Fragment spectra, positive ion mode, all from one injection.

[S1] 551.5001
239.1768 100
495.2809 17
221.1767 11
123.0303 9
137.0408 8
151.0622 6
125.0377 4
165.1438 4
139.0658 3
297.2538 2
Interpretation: The ion is C35H67O4+. This scan alone may not settle the call. Observed at 58.3 min.

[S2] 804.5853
420.2924 100
385.2734 30 C25H37O3+
760.5667 17
786.6006 15
761.5742 7
421.0992 5
663.5941 4
662.6149 2
Interpretation: Best ion formula, uncertain: C47H83NO7P+. Likely class: Glycerophospholipids. Observed at 58.3 min.

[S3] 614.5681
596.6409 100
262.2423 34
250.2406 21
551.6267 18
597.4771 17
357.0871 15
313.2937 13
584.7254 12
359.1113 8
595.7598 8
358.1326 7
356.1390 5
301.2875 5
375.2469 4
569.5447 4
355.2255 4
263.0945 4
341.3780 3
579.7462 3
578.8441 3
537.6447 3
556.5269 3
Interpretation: Best ion formula, uncertain: C37H76NO5+. This scan alone may not settle the call. Much of the strong signal is not assigned to this ion. Observed at 58.3 min.

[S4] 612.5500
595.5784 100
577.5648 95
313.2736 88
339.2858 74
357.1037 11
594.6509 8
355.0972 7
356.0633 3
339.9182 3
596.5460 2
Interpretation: Best ion formula, uncertain: C37H74NO5+. This scan alone may not settle the call. Much of the strong signal is not assigned to this ion. Observed at 58.5 min.

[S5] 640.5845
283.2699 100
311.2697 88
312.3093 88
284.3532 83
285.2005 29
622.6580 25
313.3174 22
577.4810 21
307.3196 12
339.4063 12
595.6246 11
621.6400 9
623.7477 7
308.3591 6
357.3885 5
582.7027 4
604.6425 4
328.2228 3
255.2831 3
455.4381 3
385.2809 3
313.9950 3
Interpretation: Best ion formula, uncertain: C39H78NO5+. Much of the strong signal is not assigned to this ion. Observed at 58.6 min.

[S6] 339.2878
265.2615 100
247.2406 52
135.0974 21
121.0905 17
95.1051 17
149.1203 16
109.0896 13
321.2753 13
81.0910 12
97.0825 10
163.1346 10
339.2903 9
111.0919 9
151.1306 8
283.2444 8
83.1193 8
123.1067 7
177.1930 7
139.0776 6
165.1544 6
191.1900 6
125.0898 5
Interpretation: Best ion formula, uncertain: C21H39O3+. Much of the strong signal is not assigned to this ion. Observed at 58.6 min.

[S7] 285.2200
121.0641 100 C8H9O+
93.0961 37
193.1504 29
267.1092 14
175.0905 7
123.0005 3
225.0809 3
135.0493 3
211.1144 2
137.1090 2
268.9904 2
205.2296 2
229.1854 2
161.1044 2
Interpretation: Best ion formula, uncertain: C20H29O+. Observed at 58.6 min.

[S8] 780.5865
392.3051 100
389.3598 40 C23H49O4+
762.6368 14
639.6060 6 C44H79O2+
364.2880 3
390.2559 3
393.2166 2
294.3126 2
Interpretation: The ion is C45H83NO7P+. Likely class: Glycerophospholipids. This scan alone may not settle the call. Observed at 58.6 min.

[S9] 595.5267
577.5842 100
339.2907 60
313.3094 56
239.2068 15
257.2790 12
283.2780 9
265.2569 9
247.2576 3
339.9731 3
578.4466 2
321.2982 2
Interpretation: Best ion formula, uncertain: C37H71O5+. Much of the strong signal is not assigned to this ion. Observed at 58.7 min.

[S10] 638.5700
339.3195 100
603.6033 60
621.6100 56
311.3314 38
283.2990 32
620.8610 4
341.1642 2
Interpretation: The ion is C39H76NO5+. This scan alone may not settle the call. Much of the strong signal is not assigned to this ion. Observed at 58.8 min.

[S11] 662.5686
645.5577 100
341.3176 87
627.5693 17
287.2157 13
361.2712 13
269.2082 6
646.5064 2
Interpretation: The ion is C41H76NO5+. This scan alone may not settle the call. Much of the strong signal is not assigned to this ion. Observed at 58.8 min.

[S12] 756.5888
390.2563 100
697.4927 66
367.3173 27
615.5685 22 C41H75O3+
738.6284 14
573.5111 9
418.2978 6
391.1623 3
392.2914 3
393.2793 2
Interpretation: Lipid PE O-38:3 (C43H82NO7P, [M+H]+); chains and positions are not fixed. This scan alone may not settle the call. Observed at 58.8 min.

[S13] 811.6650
184.0527 100
752.5967 98 C44H83NO6P+ (C3H9N lost)
751.5951 47 C45H84O6P+ (C2H8N2 lost)
793.7433 43
628.6265 16
627.5781 8
753.5834 7
184.7962 3
670.7753 2
631.7832 2
Interpretation: Best ion formula, uncertain: C47H92N2O6P+. This scan alone may not settle the call. Observed at 58.9 min.

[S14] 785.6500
726.5894 100
184.0256 66
725.6265 34 C43H86N2O4P+ (C2H4O2 lost)
767.7198 26
602.6611 13 C42H84N+
644.6992 6
601.6681 4
727.5342 3
Interpretation: A weak lead: SM 40:2;O2, C45H89N2O6P, [M+H]+. This scan alone may not settle the call. Observed at 58.9 min.

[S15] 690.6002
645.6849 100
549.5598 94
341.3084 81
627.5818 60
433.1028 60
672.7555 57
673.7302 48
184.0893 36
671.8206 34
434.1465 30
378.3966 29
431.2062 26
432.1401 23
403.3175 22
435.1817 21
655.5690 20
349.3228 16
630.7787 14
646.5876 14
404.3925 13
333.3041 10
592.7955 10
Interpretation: Best ion formula, uncertain: C43H80NO5+. Observed at 58.9 min.

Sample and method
Source: Mus musculus
Mass spectrometer: LTQ Orbitrap Velos
Method: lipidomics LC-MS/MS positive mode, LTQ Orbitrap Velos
Time: 2 days
Material: lung
Dataset: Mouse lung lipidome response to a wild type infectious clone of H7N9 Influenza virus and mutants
